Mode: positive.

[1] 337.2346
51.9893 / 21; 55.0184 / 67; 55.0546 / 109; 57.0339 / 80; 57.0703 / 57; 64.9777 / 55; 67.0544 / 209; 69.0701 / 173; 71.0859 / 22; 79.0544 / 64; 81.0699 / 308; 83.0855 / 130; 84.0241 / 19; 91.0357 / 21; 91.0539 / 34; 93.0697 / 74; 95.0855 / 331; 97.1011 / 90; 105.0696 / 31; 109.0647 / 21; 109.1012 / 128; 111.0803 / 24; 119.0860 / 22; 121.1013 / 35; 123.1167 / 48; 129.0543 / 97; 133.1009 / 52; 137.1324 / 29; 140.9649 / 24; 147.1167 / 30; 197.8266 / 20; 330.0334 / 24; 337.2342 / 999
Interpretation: Ion formula probably C18H34NaO4+. RT 7.3 min.
Annotated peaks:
337.2342 C18H34NaO4+ precursor
147.1167 C11H15+
137.1324 C10H17+
133.1009 C10H13+
129.0543 C6H9O3+
123.1167 C9H15+
121.1013 C9H13+
119.0860 C9H11+
111.0803 C7H11O+
109.1012 C8H13+
109.0647 C7H9O+
105.0696 C8H9+
97.1011 C7H13+
95.0855 C7H11+
93.0697 C7H9+
91.0539 C7H7+
83.0855 C6H11+
81.0699 C6H9+
79.0544 C6H7+
71.0859 C5H11+
69.0701 C5H9+
67.0544 C5H7+
57.0703 C4H9+
57.0339 C3H5O+
55.0546 C4H7+
55.0184 C3H3O+

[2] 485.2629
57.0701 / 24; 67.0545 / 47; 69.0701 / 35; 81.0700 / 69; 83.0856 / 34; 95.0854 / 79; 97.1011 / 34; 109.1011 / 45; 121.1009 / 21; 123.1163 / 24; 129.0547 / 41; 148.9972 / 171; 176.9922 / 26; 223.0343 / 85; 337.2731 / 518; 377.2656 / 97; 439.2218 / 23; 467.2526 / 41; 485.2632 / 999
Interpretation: Tentatively CCCCCC=CCC=CCCCCCCCC(=O)OCC(O)COP(=O)(O)OCC or a related isomer (C23H43O7P, [M+Na]+). Class: Glycerophospholipids. RT 7.2 min.
Possible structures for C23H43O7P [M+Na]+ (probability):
CCCCCC=CCC=CCCCCCCCC(=O)OCC(O)COP(=O)(O)OCC: 0.36
CCCCCC=CCC=CCCCCCCCC(=O)OCC(O)COP(=O)(OC)OC (in silico): 0.09
not listed: 0.55
Annotated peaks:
485.2632 C23H43NaO7P+ precursor
467.2526 C23H41NaO6P+ loss of H2O
439.2218 C21H37NaO6P+ loss of C2H6O
377.2656 C21H38NaO4+
337.2731 C21H37O3+
223.0343 C5H13NaO6P+
176.9922 C3H7NaO5P+
148.9972 C2H7NaO4P+
129.0547 C6H9O3+
123.1163 C9H15+
121.1009 C9H13+
109.1011 C8H13+
97.1011 C7H13+
95.0854 C7H11+
83.0856 C6H11+
81.0700 C6H9+
69.0701 C5H9+
67.0545 C5H7+
57.0701 C4H9+

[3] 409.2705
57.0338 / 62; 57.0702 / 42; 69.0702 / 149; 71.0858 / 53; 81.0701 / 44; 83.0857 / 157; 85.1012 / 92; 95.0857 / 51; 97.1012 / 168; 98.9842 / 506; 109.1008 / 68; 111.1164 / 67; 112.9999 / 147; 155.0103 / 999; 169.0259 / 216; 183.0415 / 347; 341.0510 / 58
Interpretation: Ion formula probably C20H42O6P+. RT 7.4 min.
Annotated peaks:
183.0415 C5H12O5P+
169.0259 C4H10O5P+
155.0103 C3H8O5P+
112.9999 CH6O4P+
111.1164 C8H15+
109.1008 C8H13+
98.9842 H4O4P+
97.1012 C7H13+
95.0857 C7H11+
85.1012 C6H13+
83.0857 C6H11+
81.0701 C6H9+
71.0858 C5H11+
69.0702 C5H9+
57.0702 C4H9+
57.0338 C3H5O+

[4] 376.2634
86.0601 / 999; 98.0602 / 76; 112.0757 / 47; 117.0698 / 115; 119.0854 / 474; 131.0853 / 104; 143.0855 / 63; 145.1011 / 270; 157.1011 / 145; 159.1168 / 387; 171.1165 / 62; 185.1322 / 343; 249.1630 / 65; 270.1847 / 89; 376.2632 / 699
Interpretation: Ion formula probably C26H34NO+. RT 7.3 min.
Annotated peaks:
376.2632 C26H34NO+ precursor
270.1847 C18H24NO+
249.1630 C19H21+
185.1322 C14H17+
171.1165 C13H15+
159.1168 C12H15+
157.1011 C12H13+
145.1011 C11H13+
143.0855 C11H11+
131.0853 C10H11+
119.0854 C9H11+
117.0698 C9H9+
112.0757 C6H10NO+
98.0602 C5H8NO+
86.0601 C4H8NO+

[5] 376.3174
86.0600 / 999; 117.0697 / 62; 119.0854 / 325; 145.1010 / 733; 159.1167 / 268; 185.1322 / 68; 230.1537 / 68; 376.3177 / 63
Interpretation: Fragments with one fitting formula: 159.1167 C12H15+, 145.1010 C11H13+, 119.0854 C9H11+, 117.0697 C9H9+, 86.0600 C4H8NO+. Ranked ion formulas (unconfirmed): C19H42N3O4+ (91% of fragment height). RT 7.4 min.

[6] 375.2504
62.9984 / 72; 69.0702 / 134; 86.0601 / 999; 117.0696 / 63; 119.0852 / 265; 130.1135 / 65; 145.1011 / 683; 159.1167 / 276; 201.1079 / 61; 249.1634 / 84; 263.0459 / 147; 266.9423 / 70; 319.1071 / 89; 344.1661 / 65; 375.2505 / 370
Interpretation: C21H36NaO4+; most likely C21H36O4 as [M+Na]+. No structure assigned. A better scan would help confirm this. RT 7.4 min.
Annotated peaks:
375.2505 C21H36NaO4+ precursor
159.1167 C12H15+
145.1011 C11H13+
119.0852 C9H11+
117.0696 C9H9+
69.0702 C5H9+

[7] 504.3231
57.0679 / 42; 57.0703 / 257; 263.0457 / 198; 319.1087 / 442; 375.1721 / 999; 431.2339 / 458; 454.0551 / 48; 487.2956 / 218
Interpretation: [M+NH4]+ of C29H43O4P; best candidate, uncertain: CC(C)(C)c1cc2c(c(C(C)(C)C)c1)OP(=O)(O)Oc1c(cc(C(C)(C)C)cc1C(C)(C)C)C2. RT 7.3 min.
Possible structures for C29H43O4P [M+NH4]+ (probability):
CC(C)(C)c1cc2c(c(C(C)(C)C)c1)OP(=O)(O)Oc1c(cc(C(C)(C)C)cc1C(C)(C)C)C2: 0.63
not listed: 0.37
Annotated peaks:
487.2956 C29H44O4P+ loss of NH3
431.2339 C25H36O4P+ loss of C4H11N
375.1721 C21H28O4P+
319.1087 C17H20O4P+
263.0457 C13H12O4P+
57.0703 C4H9+

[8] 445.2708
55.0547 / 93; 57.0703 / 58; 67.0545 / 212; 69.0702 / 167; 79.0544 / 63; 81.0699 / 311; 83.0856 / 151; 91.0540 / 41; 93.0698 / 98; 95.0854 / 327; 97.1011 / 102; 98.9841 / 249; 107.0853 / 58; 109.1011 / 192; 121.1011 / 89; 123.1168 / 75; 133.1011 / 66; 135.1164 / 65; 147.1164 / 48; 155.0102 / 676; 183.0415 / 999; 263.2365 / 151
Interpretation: Ion formula probably C28H38NaO3+. Another ion of the same compound would help confirm this. RT 7.2 min.
Annotated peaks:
263.2365 C18H31O+
183.0415 C10H8NaO2+
147.1164 C11H15+
135.1164 C10H15+
133.1011 C10H13+
123.1168 C9H15+
121.1011 C9H13+
109.1011 C8H13+
107.0853 C8H11+
97.1011 C7H13+
95.0854 C7H11+
93.0698 C7H9+
91.0540 C7H7+
83.0856 C6H11+
81.0699 C6H9+
79.0544 C6H7+
69.0702 C5H9+
67.0545 C5H7+
57.0703 C4H9+
55.0547 C4H7+

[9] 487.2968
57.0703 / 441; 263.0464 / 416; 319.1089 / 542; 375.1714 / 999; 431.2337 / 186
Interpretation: [M+H]+ of C29H43O4P; best candidate, uncertain: CC(C)(C)c1cc2c(c(C(C)(C)C)c1)OP(=O)(O)Oc1c(cc(C(C)(C)C)cc1C(C)(C)C)C2. Class: Organic phosphoric acids and derivatives. RT 7.3 min.
Possible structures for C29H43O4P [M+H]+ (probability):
CC(C)(C)c1cc2c(c(C(C)(C)C)c1)OP(=O)(O)Oc1c(cc(C(C)(C)C)cc1C(C)(C)C)C2: 0.53
CC(C)(C)c1ccc2c(C(C)(C)C)c1Cc1c(C(C)(C)C)ccc(c1C(C)(C)C)OP(=O)(O)O2: 0.04
COP1(=O)Oc2c(cc(C(C)(C)C)cc2C(C)(C)C)-c2cc(C(C)(C)C)cc(C(C)(C)C)c2O1: 0.04
CC(C)(C)c1cc2c(c(C(C)(C)C)c1)Cc1c(cc(C(C)(C)C)cc1C(C)(C)C)OP(=O)(O)O2: 0.04
not listed: 0.35
Annotated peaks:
431.2337 C25H36O4P+ loss of C4H8
375.1714 C21H28O4P+
319.1089 C17H20O4P+
263.0464 C13H12O4P+
57.0703 C4H9+

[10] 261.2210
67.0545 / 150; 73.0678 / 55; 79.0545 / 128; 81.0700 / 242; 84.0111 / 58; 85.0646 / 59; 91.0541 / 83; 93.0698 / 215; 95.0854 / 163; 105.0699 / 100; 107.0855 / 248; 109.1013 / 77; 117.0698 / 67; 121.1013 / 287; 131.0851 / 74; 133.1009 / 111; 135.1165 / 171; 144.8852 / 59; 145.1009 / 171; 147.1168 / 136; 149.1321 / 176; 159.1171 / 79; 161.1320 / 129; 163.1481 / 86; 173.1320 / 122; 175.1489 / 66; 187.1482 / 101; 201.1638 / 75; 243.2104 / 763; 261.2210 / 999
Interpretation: Tentatively the lipid FA 18:3 (C18H30O2, [M+H-H2O]+). RT 7.3 min.
Annotated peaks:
261.2210 C18H29O+ precursor
243.2104 C18H27+ loss of H2O
201.1638 C15H21+ loss of C3H8O
187.1482 C14H19+ loss of C4H10O
175.1489 C13H19+ loss of C5H10O
173.1320 C13H17+ loss of C5H12O
163.1481 C12H19+ loss of C6H10O
161.1320 C12H17+
159.1171 C12H15+
149.1321 C11H17+
147.1168 C11H15+
145.1009 C11H13+
135.1165 C10H15+
133.1009 C10H13+
131.0851 C10H11+
121.1013 C9H13+
117.0698 C9H9+
109.1013 C8H13+
107.0855 C8H11+
105.0699 C8H9+
95.0854 C7H11+
93.0698 C7H9+
91.0541 C7H7+
85.0646 C5H9O+
81.0700 C6H9+
79.0545 C6H7+
67.0545 C5H7+

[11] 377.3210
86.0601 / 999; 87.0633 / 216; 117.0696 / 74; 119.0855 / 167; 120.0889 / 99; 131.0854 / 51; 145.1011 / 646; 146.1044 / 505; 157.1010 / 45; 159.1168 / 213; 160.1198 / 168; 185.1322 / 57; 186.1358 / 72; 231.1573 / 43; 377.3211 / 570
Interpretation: Ion formula probably C28H41+. A better scan would help confirm this. RT 7.4 min.

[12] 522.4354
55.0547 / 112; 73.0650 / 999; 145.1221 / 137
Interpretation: Ion formula probably C28H60NO7+. Another ion of the same compound would help confirm this. RT 7.4 min.
Annotated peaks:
145.1221 C8H17O2+
73.0650 C4H9O+
55.0547 C4H7+

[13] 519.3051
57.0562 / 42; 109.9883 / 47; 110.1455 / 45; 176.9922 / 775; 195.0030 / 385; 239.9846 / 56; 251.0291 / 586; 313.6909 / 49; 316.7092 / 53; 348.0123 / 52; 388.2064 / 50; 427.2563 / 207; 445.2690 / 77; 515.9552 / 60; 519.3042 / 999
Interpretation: Tentatively the lipid LPG O-18:1 (C24H49O8P, [M+Na]+). RT 7.4 min.
Annotated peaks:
519.3042 C24H49NaO8P+ precursor
445.2690 C21H43NaO6P+ loss of C3H6O2
251.0291 C6H13NaO7P+
195.0030 C3H9NaO6P+
176.9922 C3H7NaO5P+

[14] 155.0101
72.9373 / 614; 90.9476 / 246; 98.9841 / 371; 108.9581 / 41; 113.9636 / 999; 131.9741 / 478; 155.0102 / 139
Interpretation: The ion is C3H8O5P+. Much of the strong signal is not assigned to this ion. RT 7.4 min.

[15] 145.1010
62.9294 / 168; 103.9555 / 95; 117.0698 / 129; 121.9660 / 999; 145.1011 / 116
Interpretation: The ion is C11H13+. A better scan would help confirm this. Much of the strong signal is not assigned to this ion. RT 7.4 min.

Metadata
Source given for the study: environmental samples
MS platform: Q Exactive
Sample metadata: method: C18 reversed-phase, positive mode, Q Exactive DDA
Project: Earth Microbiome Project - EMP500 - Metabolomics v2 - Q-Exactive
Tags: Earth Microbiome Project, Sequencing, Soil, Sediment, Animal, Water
